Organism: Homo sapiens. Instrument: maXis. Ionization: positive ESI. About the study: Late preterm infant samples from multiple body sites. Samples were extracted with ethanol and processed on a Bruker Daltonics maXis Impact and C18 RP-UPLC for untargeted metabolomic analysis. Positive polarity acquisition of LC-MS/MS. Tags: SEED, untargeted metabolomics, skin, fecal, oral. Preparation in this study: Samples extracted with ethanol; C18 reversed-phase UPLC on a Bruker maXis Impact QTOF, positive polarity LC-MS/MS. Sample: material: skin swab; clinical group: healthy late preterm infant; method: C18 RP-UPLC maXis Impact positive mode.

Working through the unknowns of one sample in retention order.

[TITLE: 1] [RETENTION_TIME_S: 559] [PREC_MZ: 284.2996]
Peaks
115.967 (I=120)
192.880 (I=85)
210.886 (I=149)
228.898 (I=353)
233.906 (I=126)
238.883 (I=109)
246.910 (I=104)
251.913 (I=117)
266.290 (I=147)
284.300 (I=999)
Likely inorganic or metal-containing ion. This scan alone may not settle the call.

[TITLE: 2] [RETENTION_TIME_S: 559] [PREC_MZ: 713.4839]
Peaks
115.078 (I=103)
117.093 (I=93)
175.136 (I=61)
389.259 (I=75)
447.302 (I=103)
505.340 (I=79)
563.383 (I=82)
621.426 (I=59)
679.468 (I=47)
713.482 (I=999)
Unknown.

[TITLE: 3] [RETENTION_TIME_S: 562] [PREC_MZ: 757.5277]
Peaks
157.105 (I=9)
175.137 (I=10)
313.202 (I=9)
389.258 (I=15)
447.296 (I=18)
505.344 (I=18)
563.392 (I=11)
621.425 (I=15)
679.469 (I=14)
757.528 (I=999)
Best ion formula, uncertain: C42H75N2NaO6P+. This ion alone may not settle the call.

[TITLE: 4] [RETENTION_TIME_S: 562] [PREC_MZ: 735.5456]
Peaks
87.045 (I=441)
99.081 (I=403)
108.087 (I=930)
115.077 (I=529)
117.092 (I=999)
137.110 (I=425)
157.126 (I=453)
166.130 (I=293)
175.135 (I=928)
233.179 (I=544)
Best ion formula, uncertain: C42H76N2O6P+. This scan alone may not settle the call.
Assigned peaks: 117.092 C6H13O2+; 115.077 C6H11O2+; 99.081 C6H11O+; 87.045 C4H7O2+

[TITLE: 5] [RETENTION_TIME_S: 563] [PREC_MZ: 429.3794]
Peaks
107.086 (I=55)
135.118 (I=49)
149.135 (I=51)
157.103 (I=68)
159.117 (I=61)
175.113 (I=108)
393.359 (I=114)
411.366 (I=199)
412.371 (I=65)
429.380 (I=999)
Precursor loses H2O to 411.366, 2 H2O to 393.359. By mass alone: 135.118 C10H15+. Candidate ion formulas, none certain: C23H49N4O3+, score 0.11.

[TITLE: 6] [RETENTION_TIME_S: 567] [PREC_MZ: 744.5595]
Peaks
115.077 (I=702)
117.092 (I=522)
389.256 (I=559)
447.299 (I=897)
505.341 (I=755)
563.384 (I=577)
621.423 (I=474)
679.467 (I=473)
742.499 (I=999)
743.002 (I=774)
Best ion formula, uncertain: C41H79NO8P+. This scan alone may not settle the call.

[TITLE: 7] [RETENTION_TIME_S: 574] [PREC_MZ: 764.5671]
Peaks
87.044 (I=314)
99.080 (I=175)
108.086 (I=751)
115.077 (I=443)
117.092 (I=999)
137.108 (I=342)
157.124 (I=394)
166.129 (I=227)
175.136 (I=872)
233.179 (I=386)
A weak lead: PC O-36:6, C44H78NO7P, [M+H]+. This scan alone may not settle the call.
Assigned peaks: 157.124 C9H17O2+; 117.092 C6H13O2+; 99.080 C6H11O+; 87.044 C4H7O2+

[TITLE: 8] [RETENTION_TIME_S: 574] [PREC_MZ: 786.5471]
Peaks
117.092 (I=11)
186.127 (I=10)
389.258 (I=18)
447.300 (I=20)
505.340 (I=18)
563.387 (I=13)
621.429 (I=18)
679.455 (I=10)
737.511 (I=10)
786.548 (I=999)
A weak lead: PC O-36:6, C44H78NO7P, [M+Na]+. This ion alone may not settle the call.
Assigned peaks: 786.548 C44H78NNaO7P+ (precursor); 117.092 C6H13O2+

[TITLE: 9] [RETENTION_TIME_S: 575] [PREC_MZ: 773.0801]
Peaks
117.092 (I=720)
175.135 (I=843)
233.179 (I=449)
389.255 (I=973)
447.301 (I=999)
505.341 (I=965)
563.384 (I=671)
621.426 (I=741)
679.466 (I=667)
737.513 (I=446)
Not annotated.

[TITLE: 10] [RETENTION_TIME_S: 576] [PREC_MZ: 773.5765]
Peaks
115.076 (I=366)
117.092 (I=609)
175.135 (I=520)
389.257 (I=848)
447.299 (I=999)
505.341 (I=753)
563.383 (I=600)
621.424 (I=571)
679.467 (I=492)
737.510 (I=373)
Unassigned.

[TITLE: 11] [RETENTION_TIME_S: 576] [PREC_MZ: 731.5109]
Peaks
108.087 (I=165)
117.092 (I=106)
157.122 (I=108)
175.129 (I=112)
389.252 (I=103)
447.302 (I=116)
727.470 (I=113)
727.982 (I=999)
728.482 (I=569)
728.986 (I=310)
Best ion formula, uncertain: C37H77KN2O7P+. This ion alone may not settle the call. Some main peaks are unassigned, so the spectrum may be mixed.

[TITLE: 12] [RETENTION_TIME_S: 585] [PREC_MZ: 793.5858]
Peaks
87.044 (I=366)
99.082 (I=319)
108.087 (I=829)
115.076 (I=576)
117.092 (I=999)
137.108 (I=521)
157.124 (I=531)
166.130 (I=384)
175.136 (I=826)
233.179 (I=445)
By mass alone: 137.108 C8H13N2+, 99.082 C6H11O+, 87.044 C4H7O2+.

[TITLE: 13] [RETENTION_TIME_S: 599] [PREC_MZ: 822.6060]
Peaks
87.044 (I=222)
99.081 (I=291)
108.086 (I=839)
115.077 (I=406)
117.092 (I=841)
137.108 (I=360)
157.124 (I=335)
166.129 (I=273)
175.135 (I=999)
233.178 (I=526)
By mass alone: 137.108 C8H13N2+, 115.077 C6H11O2+, 87.044 C4H7O2+.

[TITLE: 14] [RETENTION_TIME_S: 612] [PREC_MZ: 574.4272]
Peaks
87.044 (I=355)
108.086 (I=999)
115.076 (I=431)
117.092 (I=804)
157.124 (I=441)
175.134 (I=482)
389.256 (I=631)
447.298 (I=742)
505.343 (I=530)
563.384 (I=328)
By mass alone: 157.124 C9H17O2+, 87.044 C4H7O2+.

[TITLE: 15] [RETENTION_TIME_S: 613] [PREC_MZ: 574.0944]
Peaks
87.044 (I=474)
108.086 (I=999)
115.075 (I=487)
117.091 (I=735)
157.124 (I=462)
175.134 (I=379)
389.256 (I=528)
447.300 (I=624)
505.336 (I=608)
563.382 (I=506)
By mass alone: 157.124 C9H17O2+, 87.044 C4H7O2+.

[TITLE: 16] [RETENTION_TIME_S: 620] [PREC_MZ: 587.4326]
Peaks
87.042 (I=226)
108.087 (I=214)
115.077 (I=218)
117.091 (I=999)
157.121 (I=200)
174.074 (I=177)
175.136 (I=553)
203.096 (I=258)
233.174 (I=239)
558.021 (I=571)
By mass alone: 115.077 C6H11O2+.

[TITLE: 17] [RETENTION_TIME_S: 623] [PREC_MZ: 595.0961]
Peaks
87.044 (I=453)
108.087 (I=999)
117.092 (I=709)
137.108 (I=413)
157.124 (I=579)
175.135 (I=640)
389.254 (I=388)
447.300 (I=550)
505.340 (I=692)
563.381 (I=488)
By mass alone: 87.044 C4H7O2+.

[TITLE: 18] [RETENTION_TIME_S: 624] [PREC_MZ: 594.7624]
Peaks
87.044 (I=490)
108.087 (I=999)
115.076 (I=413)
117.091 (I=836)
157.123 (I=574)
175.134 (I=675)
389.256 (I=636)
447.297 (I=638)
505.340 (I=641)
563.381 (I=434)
By mass alone: 87.044 C4H7O2+.

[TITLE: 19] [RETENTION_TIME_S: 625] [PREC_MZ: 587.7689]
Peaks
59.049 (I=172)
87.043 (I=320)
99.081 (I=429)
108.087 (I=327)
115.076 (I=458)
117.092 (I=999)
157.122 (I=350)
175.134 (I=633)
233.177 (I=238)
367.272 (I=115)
By mass alone: 87.043 C4H7O2+, 59.049 C3H7O+.

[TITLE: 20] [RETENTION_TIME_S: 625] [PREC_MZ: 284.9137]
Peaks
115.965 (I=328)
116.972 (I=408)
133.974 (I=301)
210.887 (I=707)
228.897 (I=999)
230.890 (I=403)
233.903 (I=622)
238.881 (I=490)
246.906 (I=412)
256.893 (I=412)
Likely inorganic or metal-containing ion.

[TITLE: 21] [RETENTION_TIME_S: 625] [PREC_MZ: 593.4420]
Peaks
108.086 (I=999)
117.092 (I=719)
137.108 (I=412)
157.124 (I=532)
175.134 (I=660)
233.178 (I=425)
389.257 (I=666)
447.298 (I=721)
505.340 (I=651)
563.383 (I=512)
By mass alone: 137.108 C8H13N2+.

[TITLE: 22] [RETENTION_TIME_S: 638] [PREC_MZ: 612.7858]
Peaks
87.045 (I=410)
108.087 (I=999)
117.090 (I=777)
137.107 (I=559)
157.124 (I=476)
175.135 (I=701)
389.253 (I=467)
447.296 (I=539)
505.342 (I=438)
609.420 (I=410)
By mass alone: 87.045 C4H7O2+.

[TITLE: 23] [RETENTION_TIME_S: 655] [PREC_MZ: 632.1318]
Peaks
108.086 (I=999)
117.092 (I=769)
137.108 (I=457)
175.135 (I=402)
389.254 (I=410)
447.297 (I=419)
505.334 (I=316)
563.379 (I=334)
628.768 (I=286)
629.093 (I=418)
Unassigned.

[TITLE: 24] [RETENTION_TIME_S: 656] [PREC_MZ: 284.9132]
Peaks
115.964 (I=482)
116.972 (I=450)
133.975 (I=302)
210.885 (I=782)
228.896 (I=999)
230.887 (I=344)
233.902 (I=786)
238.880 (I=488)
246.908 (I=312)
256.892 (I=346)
Likely inorganic or metal-containing ion.

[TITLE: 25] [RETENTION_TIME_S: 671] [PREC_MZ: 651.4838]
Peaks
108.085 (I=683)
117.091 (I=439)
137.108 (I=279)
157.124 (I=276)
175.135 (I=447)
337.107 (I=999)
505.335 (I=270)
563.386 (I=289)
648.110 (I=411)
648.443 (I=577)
By mass alone: 137.108 C8H13N2+.

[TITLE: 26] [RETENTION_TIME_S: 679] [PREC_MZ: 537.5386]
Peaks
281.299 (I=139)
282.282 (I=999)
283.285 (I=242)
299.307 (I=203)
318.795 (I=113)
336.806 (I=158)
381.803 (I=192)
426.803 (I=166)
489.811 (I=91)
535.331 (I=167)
[M+H]+ of C34H68N2O2; a weak lead is N-[2-(hexadecanoylamino)ethyl]hexadecanamide, CCCCCCCCCCCCCCCC(=O)NCCNC(=O)CCCCCCCCCCCCCCC or something close to it. Class: Fatty Acyls.
Ranked candidates for C34H68N2O2 [M+H]+: 65% N-[2-(hexadecanoylamino)ethyl]hexadecanamide, CCCCCCCCCCCCCCCC(=O)NCCNC(=O)CCCCCCCCCCCCCCC; 35% something else
Assigned peaks: 299.307 C18H39N2O+; 282.282 C18H36NO+

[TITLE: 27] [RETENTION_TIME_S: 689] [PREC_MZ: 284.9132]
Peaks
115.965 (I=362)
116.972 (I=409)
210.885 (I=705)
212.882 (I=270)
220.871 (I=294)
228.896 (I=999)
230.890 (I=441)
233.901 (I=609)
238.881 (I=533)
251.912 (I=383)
Likely inorganic or metal-containing ion.

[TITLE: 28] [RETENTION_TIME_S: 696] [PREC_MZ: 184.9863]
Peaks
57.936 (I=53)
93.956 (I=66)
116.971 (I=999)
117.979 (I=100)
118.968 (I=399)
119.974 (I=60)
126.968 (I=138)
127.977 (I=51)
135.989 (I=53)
Likely inorganic or metal-containing ion.

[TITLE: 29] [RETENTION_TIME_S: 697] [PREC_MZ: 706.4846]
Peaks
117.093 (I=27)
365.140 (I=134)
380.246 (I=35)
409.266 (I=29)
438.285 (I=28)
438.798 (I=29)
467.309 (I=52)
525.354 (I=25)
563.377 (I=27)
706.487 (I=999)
By mass alone: 117.093 C6H13O2+. Candidate ion formulas, none certain: C40H69NO7P+, score 0.23.

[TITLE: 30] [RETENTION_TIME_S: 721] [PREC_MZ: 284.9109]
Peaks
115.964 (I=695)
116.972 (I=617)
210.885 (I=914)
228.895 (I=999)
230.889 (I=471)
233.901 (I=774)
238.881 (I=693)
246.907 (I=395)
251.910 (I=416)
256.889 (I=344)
Likely inorganic or metal-containing ion.

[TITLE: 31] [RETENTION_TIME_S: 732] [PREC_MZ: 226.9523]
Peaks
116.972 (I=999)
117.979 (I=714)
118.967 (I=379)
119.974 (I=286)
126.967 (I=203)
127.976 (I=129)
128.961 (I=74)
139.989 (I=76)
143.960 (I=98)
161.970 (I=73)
Likely inorganic or metal-containing ion.

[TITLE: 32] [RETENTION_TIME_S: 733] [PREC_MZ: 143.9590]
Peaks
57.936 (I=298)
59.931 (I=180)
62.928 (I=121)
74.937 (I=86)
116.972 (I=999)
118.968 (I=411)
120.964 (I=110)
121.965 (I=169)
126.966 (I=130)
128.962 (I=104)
Likely inorganic or metal-containing ion.

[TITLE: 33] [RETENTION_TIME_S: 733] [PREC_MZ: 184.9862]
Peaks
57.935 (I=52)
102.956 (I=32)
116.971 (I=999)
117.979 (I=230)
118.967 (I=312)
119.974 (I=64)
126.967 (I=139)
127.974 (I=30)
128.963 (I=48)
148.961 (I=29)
Likely inorganic or metal-containing ion.

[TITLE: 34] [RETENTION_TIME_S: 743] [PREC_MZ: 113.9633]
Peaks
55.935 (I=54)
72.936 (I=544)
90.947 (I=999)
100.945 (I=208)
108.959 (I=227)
Likely inorganic or metal-containing ion.
